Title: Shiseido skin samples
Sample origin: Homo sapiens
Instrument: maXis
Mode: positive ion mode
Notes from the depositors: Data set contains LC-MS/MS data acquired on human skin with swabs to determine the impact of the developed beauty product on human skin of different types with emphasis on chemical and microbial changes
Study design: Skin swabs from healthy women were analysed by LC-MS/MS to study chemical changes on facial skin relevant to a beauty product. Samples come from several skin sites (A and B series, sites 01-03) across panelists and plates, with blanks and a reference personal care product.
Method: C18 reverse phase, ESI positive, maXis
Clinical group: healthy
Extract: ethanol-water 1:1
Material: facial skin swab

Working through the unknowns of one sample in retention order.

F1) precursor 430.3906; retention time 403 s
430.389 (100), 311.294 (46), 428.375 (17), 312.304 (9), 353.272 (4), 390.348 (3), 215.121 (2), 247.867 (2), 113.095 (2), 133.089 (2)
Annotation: Tentatively bis(2-hydroxyethyl)-methyl-(2-octadecanoyloxyethyl)azanium, CCCCCCCCCCCCCCCCCC(=O)OCC[N+](C)(CCO)CCO or a related isomer (C25H52NO4, [M]+). This scan alone may not settle the call. Estimated probability 0.56.
Fragment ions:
  113.095 C7H13O+
  311.294 C20H39O2+
  430.389 C25H52NO4+ precursor
Chance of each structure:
  bis(2-hydroxyethyl)-methyl-(2-octadecanoyloxyethyl)azanium, CCCCCCCCCCCCCCCCCC(=O)OCC[N+](C)(CCO)CCO as [M]+, p=0.56
  2-(2-prop-2-enoxyethoxy)ethyl octadecanoate, C=CCOCCOCCOC(=O)CCCCCCCCCCCCCCCCC as [M+NH4]+, p=0.03
  2-[2-[2-(methylamino)ethoxy]ethoxy]ethyl octadecanoate, CCCCCCCCCCCCCCCCCC(=O)OCCOCCOCCNC as [M+H]+, p=0.03
  something else, p=0.38

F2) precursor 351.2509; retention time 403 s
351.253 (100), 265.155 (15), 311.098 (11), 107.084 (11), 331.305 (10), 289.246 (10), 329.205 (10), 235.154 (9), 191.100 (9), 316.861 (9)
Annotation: The ion is C19H36NaO4+. This ion alone may not settle the call.

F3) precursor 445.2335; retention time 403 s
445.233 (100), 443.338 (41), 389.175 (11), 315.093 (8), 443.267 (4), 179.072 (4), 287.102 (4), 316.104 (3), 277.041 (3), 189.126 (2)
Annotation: The ion is C20H39NaO7P+. This ion alone may not settle the call.

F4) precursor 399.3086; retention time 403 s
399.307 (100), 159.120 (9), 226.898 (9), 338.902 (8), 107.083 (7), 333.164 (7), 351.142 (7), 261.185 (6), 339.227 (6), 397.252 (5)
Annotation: Tentative composition C21H44NaO5+. This ion alone may not settle the call.

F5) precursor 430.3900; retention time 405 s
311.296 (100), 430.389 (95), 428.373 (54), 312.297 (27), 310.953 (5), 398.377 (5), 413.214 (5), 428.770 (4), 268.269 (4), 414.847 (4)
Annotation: Tentative composition C25H52NO4+. This scan alone may not settle the call. Estimated probability 0.81.
Fragment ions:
  311.296 C20H39O2+
  430.389 C25H52NO4+ precursor

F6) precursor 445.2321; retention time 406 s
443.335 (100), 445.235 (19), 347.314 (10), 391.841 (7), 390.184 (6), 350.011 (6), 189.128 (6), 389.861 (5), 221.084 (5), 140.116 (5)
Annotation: Tentative composition C20H39NaO7P+. This scan alone may not settle the call. Much of the strong signal is not assigned to this ion.

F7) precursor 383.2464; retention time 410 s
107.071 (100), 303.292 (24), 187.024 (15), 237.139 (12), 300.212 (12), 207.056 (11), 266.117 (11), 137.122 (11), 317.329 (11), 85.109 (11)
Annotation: [M+H]+ of C18H38O6S; probably 2-(2-tetradecoxyethoxy)ethyl hydrogen sulfate, CCCCCCCCCCCCCCOCCOCCOS(=O)(=O)O or a near isomer. This scan alone may not settle the call. Estimated probability 0.70.
Fragment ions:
  107.071 C4H11O3+
  303.292 C18H39O3+ (SO3 lost)
Chance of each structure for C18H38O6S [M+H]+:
  2-(2-tetradecoxyethoxy)ethyl hydrogen sulfate, CCCCCCCCCCCCCCOCCOCCOS(=O)(=O)O, p=0.70
  something else, p=0.30

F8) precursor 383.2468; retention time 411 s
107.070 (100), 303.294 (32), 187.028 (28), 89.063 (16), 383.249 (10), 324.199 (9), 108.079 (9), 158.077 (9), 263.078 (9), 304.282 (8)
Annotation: Ion C18H39O6S+, likely [M+H]+ of C18H38O6S; structure open. This ion alone may not settle the call. Estimated probability 0.81.
Fragment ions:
  107.070 C4H11O3+
  187.028 C4H11O6S+
  383.249 C18H39O6S+ precursor

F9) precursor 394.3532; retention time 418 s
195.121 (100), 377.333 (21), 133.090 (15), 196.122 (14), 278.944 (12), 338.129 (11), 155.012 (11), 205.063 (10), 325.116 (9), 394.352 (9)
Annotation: Tentatively 2-[2-[2-(2-tridecan-7-yloxyethoxy)ethoxy]ethoxy]ethanol, CCCCCCC(CCCCCC)OCCOCCOCCOCCO or a related isomer (C21H44O5, [M+NH4]+). This scan alone may not settle the call. Estimated probability 0.52.
Fragment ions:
  195.121 C8H19O5+
  394.352 C21H48NO5+ precursor
Chance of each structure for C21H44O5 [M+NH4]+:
  2-[2-[2-(2-tridecoxyethoxy)ethoxy]ethoxy]ethanol, CCCCCCCCCCCCCOCCOCCOCCOCCO, p=0.30
  2-[2-[2-(2-tridecan-7-yloxyethoxy)ethoxy]ethoxy]ethanol, CCCCCCC(CCCCCC)OCCOCCOCCOCCO, p=0.03
  CCCCCCCCCCCC(C)OCCOCCOCCOCCO (in silico), p=0.03
  something else, p=0.64

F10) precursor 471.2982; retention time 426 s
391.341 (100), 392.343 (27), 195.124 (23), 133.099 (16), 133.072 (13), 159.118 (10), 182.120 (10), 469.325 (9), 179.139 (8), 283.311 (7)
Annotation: Tentatively CCCCCCCCCCCCCCOCCOCCOCCOCCOS(=O)(=O)O or a related isomer (C22H46O8S, [M+H]+). This scan alone may not settle the call. Estimated probability 0.66.
Fragment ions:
  159.118 C12H15+
  195.124 C8H19O5+
  391.341 C22H47O5+ (SO3 lost)
Chance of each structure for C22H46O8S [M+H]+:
  CCCCCCCCCCCCCCOCCOCCOCCOCCOS(=O)(=O)O, p=0.66
  something else, p=0.34

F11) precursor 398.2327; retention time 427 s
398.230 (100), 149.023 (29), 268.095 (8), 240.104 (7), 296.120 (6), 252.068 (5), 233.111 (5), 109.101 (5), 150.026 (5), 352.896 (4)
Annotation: Tentatively Diethylamino hydroxybenzoyl hexyl benzoate, CCCCCCOC(=O)c1ccccc1C(=O)c1ccc(N(CC)CC)cc1O (C24H31NO4, [M+H]+).

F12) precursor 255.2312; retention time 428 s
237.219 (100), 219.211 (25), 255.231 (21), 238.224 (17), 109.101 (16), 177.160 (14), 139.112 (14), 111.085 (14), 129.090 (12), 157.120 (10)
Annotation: Ion C16H31O2+, likely [M+H]+ of C16H30O2; structure open. Estimated probability 0.83.
Fragment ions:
  109.101 C8H13+
  129.090 C7H13O2+
  139.112 C9H15O+
  219.211 C16H27+ (2 H2O lost)
  237.219 C16H29O+ (H2O lost)
  255.231 C16H31O2+ precursor

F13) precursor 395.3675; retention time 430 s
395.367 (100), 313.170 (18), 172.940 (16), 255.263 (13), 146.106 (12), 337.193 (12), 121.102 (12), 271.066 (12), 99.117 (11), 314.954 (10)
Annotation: Fragments with one fitting formula: 121.102 C9H13+, 99.117 C7H15+.

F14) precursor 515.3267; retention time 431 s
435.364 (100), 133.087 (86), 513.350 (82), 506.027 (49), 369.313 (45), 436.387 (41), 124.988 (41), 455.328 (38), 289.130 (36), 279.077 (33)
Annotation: The ion is C24H51O9S+. This scan alone may not settle the call.

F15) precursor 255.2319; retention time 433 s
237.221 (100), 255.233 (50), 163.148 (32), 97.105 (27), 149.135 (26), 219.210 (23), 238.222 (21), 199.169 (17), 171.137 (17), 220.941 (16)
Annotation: Ion C16H31O2+, likely [M+H]+ of C16H30O2; structure open. Much of the strong signal is not assigned to this ion.

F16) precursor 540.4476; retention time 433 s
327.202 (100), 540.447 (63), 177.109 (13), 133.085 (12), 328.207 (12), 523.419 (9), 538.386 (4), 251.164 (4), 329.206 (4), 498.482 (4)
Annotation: Ion C28H62NO8+, likely [M+NH4]+ of C28H58O8; structure open. Estimated probability 0.82.
Fragment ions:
  327.202 C14H31O8+
  523.419 C28H59O8+ (NH3 lost)
  540.447 C28H62NO8+ precursor
Chance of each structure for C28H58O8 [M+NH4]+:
  CCCCCCCCCCCCCCOCCOCCOCCOCCOCCOCCOCCO, p=0.10
  CCCCCCCCCCCCC(C)OCCOCCOCCOCCOCCOCCOCCO (in silico), p=0.04
  something else, p=0.86

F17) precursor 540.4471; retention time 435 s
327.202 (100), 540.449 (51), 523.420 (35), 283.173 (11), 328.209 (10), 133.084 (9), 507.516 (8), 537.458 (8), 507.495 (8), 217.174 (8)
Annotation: Tentative composition C28H62NO8+. Estimated probability 0.58.
Fragment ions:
  327.202 C14H31O8+
  523.420 C28H59O8+ (NH3 lost)
  540.449 C28H62NO8+ precursor
Chance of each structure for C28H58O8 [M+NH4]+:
  CCCCCCCCCCCCCCOCCOCCOCCOCCOCCOCCOCCO, p=0.38
  something else, p=0.62

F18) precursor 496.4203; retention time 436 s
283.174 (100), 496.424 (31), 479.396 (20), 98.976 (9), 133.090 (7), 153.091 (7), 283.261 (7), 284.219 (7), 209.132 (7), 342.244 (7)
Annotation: [M+NH4]+ of C26H54O7; probably 3,6,9,12,15,18-Hexaoxadotriacontan-1-ol, CCCCCCCCCCCCCCOCCOCCOCCOCCOCCOCCO or a near isomer. Estimated probability 0.71.
Fragment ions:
  153.091 C9H13O2+
  283.174 C12H27O7+
  479.396 C26H55O7+ (NH3 lost)
  496.424 C26H58NO7+ precursor
Chance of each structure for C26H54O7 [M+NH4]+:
  3,6,9,12,15,18-Hexaoxadotriacontan-1-ol, CCCCCCCCCCCCCCOCCOCCOCCOCCOCCOCCO, p=0.71
  something else, p=0.29

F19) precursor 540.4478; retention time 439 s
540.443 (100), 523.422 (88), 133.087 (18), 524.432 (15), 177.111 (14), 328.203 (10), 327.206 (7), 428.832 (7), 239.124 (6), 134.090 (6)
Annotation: Ion C28H62NO8+, likely [M+NH4]+ of C28H58O8; structure open. This scan alone may not settle the call. Estimated probability 0.84.
Fragment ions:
  523.422 C28H59O8+ (NH3 lost)
  540.443 C28H62NO8+ precursor
Chance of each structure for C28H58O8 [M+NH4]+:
  CCCCCCCCCCCCCCOCCOCCOCCOCCOCCOCCOCCO, p=0.37
  something else, p=0.63

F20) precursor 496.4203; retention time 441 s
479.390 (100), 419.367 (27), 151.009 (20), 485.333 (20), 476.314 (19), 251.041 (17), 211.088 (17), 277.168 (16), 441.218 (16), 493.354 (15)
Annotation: Tentative composition C26H58NO7+. This scan alone may not settle the call. Much of the strong signal is not assigned to this ion.

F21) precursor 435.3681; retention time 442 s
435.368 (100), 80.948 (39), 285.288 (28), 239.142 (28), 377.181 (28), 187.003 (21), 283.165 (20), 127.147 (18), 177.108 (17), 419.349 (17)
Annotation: Tentative composition C24H51O6+. This scan alone may not settle the call.

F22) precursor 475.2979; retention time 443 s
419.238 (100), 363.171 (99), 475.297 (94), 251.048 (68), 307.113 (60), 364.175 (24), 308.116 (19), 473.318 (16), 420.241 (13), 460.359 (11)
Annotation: Ion C28H44O4P+, likely [M+H]+ of C28H43O4P; structure open. Estimated probability 0.86.
Fragment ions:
  307.113 C16H20O4P+
  363.171 C20H28O4P+
  419.238 C24H36O4P+ (C4H8 lost)
  475.297 C28H44O4P+ precursor
Chance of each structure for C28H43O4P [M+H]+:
  bis(2,4-ditert-butylphenyl) hydrogen phosphate, CC(C)(C)c1ccc(OP(=O)(O)Oc2ccc(C(C)(C)C)cc2C(C)(C)C)c(C(C)(C)C)c1, p=0.30
  bis(2,6-ditert-butylphenyl) hydrogen phosphate, CC(C)(C)c1cccc(C(C)(C)C)c1OP(=O)(O)Oc1c(C(C)(C)C)cccc1C(C)(C)C, p=0.07
  CC(C)(C)CC(C)(C)c1ccc(OP(=O)(O)Oc2ccc(C(C)(C)CC(C)(C)C)cc2)cc1, p=0.04
  bis(3,5-ditert-butylphenyl) hydrogen phosphate, CC(C)(C)c1cc(OP(=O)(O)Oc2cc(C(C)(C)C)cc(C(C)(C)C)c2)cc(C(C)(C)C)c1, p=0.03
  something else, p=0.56

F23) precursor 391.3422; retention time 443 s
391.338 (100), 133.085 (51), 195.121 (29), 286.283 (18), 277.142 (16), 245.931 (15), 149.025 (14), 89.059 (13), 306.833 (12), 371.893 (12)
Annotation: Ion C22H47O5+, likely [M+H]+ of C22H46O5; structure open.

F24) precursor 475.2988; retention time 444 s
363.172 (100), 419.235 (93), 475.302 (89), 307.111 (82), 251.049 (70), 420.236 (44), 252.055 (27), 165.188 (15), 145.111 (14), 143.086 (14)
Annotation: Tentative composition C28H44O4P+. Estimated probability 0.61.
Fragment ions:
  143.086 C11H11+
  307.111 C16H20O4P+
  363.172 C20H28O4P+
  419.235 C24H36O4P+ (C4H8 lost)
  475.302 C28H44O4P+ precursor
Chance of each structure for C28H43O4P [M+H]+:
  CC(C)(C)CC(C)(C)c1ccc(OP(=O)(O)Oc2ccc(C(C)(C)CC(C)(C)C)cc2)cc1, p=0.05
  bis(2,4-ditert-butylphenyl) hydrogen phosphate, CC(C)(C)c1ccc(OP(=O)(O)Oc2ccc(C(C)(C)C)cc2C(C)(C)C)c(C(C)(C)C)c1, p=0.05
  something else, p=0.90

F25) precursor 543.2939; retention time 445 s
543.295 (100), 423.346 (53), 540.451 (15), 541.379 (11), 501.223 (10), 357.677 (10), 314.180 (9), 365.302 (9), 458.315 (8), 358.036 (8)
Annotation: Unassigned.

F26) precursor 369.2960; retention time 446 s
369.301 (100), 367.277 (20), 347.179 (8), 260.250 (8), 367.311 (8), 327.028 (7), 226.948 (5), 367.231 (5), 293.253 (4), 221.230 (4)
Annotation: Tentative composition C22H41O4+. This scan alone may not settle the call.

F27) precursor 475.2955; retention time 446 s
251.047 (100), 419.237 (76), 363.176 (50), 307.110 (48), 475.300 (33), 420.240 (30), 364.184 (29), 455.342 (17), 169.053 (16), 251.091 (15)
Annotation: Tentatively bis(2,4-ditert-butylphenyl) hydrogen phosphate, CC(C)(C)c1ccc(OP(=O)(O)Oc2ccc(C(C)(C)C)cc2C(C)(C)C)c(C(C)(C)C)c1 (C28H43O4P, [M+H]+). This scan alone may not settle the call. Estimated probability 0.53.
Fragment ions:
  307.110 C16H20O4P+
  363.176 C20H28O4P+
  419.237 C24H36O4P+ (C4H8 lost)
  475.300 C28H44O4P+ precursor
Chance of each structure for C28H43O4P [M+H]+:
  bis(2,4-ditert-butylphenyl) hydrogen phosphate, CC(C)(C)c1ccc(OP(=O)(O)Oc2ccc(C(C)(C)C)cc2C(C)(C)C)c(C(C)(C)C)c1, p=0.53
  bis(3,5-ditert-butylphenyl) hydrogen phosphate, CC(C)(C)c1cc(OP(=O)(O)Oc2cc(C(C)(C)C)cc(C(C)(C)C)c2)cc(C(C)(C)C)c1, p=0.03
  something else, p=0.44

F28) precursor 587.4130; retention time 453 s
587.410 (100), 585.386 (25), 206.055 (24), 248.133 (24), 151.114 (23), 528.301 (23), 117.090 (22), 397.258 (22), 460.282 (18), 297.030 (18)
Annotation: The ion is C30H60NaO9+. This ion alone may not settle the call.

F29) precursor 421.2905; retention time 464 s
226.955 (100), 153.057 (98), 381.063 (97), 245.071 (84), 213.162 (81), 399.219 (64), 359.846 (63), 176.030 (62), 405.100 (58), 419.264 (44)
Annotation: Tentative composition C23H42NaO5+. This ion alone may not settle the call. Much of the strong signal is not assigned to this ion.

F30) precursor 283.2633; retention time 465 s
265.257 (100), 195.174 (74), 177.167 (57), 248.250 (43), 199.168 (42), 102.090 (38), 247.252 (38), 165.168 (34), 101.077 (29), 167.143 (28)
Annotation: The ion is C18H35O2+. Much of the strong signal is not assigned to this ion.

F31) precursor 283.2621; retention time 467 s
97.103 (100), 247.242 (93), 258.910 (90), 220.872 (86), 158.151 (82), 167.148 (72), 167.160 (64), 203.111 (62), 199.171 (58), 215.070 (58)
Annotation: Tentative composition C18H35O2+. Much of the strong signal is not assigned to this ion.

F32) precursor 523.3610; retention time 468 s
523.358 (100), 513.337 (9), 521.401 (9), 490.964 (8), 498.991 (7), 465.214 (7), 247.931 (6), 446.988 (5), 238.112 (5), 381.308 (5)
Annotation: The ion is C28H52NaO7+. This ion alone may not settle the call.

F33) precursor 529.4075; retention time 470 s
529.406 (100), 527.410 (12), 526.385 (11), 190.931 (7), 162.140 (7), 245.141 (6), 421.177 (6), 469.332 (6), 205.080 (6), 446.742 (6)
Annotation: Tentative composition C28H58NaO7+. This ion alone may not settle the call.

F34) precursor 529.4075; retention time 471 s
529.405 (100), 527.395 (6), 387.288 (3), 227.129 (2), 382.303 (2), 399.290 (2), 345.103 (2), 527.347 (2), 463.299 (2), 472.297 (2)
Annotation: Tentative composition C28H58NaO7+. This ion alone may not settle the call.
